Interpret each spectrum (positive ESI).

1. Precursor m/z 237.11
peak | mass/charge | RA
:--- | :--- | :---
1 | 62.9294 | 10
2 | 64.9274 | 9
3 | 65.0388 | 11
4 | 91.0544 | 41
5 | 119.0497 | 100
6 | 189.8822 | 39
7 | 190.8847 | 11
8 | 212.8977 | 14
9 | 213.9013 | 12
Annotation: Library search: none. No formula scored well. By mass alone: 65.0388 C5H5+. Retention 3.5 min.

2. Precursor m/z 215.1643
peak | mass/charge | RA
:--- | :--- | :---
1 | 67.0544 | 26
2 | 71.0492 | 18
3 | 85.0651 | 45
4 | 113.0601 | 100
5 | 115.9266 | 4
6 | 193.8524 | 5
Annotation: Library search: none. No formula scored well. By mass alone: 113.0601 C6H9O2+, 85.0651 C5H9O+, 71.0492 C4H7O+, 67.0544 C5H7+. Retention 3.6 min.

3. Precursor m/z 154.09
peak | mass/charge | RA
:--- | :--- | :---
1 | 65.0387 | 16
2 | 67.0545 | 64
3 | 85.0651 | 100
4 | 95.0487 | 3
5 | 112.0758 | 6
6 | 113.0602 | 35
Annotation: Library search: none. No formula scored well. Retention 3.6 min.

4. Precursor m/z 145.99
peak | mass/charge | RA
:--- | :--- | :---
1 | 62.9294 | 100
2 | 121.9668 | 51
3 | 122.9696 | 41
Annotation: Likely inorganic or metal-containing ion. Estimated probability 0.80. Retention 3.6 min.

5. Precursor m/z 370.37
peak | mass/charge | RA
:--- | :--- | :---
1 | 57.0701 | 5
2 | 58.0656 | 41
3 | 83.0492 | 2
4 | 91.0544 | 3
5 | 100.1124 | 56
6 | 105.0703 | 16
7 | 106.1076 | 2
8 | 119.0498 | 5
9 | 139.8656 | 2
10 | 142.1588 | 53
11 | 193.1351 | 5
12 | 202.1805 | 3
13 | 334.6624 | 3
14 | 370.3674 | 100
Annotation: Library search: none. No formula scored well. By mass alone: 142.1588 C9H20N+, 105.0703 C8H9+, 100.1124 C6H14N+, 91.0544 C7H7+, 58.0656 C3H8N+, 57.0701 C4H9+. Retention 3.6 min.

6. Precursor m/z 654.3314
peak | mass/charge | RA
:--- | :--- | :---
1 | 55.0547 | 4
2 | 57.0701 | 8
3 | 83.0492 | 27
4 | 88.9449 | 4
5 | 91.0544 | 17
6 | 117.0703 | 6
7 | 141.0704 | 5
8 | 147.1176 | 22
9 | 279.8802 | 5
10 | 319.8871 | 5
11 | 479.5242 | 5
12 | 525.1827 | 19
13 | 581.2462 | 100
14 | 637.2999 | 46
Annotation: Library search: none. No formula scored well. By mass alone: 117.0703 C9H9+, 91.0544 C7H7+, 83.0492 C5H7O+, 57.0701 C4H9+. Often a marker: 91.0544 (benzyl or tropylium); isomers are possible. Retention 3.6 min.

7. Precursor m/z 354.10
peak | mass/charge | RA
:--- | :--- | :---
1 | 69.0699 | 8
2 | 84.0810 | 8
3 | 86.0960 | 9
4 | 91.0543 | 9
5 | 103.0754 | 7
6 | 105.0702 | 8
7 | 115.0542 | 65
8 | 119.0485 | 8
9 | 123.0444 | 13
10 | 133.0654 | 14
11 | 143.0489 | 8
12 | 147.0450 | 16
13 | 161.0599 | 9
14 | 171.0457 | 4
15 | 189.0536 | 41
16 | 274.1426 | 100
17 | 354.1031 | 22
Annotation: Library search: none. No formula scored well. By mass alone: 123.0444 C7H7O2+, 115.0542 C9H7+, 105.0702 C8H9+, 103.0754 C5H11O2+, 91.0543 C7H7+, 86.0960 C5H12N+, 84.0810 C5H10N+, 69.0699 C5H9+. Retention 3.6 min.

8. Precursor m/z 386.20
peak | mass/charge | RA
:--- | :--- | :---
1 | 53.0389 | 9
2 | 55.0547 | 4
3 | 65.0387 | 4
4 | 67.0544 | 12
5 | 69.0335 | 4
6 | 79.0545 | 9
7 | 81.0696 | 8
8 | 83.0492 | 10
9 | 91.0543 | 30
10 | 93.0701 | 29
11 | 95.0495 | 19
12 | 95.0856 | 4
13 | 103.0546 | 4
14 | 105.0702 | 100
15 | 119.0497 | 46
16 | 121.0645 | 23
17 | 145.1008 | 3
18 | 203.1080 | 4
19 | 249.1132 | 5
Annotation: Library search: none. No formula scored well. By mass alone: 121.0645 C8H9O+, 105.0702 C8H9+, 95.0495 C6H7O+, 93.0701 C7H9+, 91.0543 C7H7+, 83.0492 C5H7O+, 81.0696 C6H9+, 79.0545 C6H7+, 67.0544 C5H7+, 53.0389 C4H5+. Often a marker: 91.0543 (benzyl or tropylium); isomers are possible. Retention 3.6 min.

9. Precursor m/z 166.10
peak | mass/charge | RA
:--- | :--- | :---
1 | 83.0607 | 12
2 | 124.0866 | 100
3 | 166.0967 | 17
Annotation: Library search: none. No formula scored well. Retention 3.6 min.

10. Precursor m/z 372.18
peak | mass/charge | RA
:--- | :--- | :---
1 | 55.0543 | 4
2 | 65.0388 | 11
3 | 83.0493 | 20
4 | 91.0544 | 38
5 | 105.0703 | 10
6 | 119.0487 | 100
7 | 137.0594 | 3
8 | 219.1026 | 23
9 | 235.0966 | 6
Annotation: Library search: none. No formula scored well. By mass alone: 105.0703 C8H9+, 91.0544 C7H7+, 83.0493 C5H7O+, 65.0388 C5H5+. Often a marker: 91.0544 (benzyl or tropylium); isomers are possible. Retention 3.5 min.

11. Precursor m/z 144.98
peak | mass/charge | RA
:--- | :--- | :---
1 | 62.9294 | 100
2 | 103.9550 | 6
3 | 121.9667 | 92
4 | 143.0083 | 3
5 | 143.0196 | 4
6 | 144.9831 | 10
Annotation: Likely inorganic or metal-containing ion. Estimated probability 0.80. Retention 3.6 min.

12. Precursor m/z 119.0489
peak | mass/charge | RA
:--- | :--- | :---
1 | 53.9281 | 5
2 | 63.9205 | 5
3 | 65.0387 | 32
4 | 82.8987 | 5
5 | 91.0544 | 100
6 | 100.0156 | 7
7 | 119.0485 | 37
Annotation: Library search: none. No formula scored well. By mass alone: 91.0544 C7H7+, 65.0387 C5H5+. Often a marker: 91.0544 (benzyl or tropylium); isomers are possible. Retention 3.6 min.

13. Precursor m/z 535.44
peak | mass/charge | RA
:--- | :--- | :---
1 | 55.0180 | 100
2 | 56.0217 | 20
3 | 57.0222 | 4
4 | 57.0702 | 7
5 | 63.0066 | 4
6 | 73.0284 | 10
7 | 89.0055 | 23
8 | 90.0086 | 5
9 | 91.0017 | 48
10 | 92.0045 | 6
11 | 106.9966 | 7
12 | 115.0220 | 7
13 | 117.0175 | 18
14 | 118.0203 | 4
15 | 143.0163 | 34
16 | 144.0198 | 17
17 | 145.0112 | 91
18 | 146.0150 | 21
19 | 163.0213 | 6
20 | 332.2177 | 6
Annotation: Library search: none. No formula scored well. By mass alone: 73.0284 C3H5O2+, 57.0702 C4H9+, 55.0180 C3H3O+. Retention 3.6 min.

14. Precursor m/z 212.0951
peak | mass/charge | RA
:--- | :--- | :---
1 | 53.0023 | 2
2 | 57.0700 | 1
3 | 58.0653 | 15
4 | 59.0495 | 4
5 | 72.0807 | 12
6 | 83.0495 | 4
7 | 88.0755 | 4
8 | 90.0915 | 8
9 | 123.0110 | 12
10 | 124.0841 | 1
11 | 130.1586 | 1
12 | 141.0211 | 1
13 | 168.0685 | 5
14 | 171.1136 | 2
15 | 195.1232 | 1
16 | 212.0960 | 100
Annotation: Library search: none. No formula scored well. By mass alone: 90.0915 C4H12NO+, 88.0755 C4H10NO+, 72.0807 C4H10N+, 59.0495 C3H7O+, 58.0653 C3H8N+. Retention 3.6 min.

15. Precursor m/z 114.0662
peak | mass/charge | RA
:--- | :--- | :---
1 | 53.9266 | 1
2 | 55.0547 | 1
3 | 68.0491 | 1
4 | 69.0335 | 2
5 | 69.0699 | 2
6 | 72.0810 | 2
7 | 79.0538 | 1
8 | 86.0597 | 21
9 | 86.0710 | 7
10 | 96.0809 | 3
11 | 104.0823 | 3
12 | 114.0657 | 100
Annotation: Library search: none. No formula scored well. By mass alone: 86.0710 C3H8N3+, 86.0597 C4H8NO+, 69.0699 C5H9+, 69.0335 C4H5O+, 68.0491 C4H6N+, 55.0547 C4H7+. Retention 3.6 min.

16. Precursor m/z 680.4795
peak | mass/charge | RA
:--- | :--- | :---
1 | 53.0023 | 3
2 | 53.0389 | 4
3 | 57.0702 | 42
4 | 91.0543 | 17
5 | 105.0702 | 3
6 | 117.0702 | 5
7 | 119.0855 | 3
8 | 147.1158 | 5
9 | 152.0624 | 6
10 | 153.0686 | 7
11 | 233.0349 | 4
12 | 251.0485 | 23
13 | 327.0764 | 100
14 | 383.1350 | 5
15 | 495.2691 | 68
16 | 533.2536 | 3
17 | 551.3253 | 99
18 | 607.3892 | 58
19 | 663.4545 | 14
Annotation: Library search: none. No formula scored well. By mass alone: 91.0543 C7H7+, 57.0702 C4H9+. Often a marker: 91.0543 (benzyl or tropylium); isomers are possible. Retention 3.5 min.

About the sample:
Organism: Homo sapiens
Acquired on: Q Exactive
Smoking: NonSmoker
Method: pHILIC, Q Exactive, positive mode MS/MS
Material: urine
Clinical group: resistant hypertension patients
Extract: chloroform/methanol/water (1:3:1)
Title: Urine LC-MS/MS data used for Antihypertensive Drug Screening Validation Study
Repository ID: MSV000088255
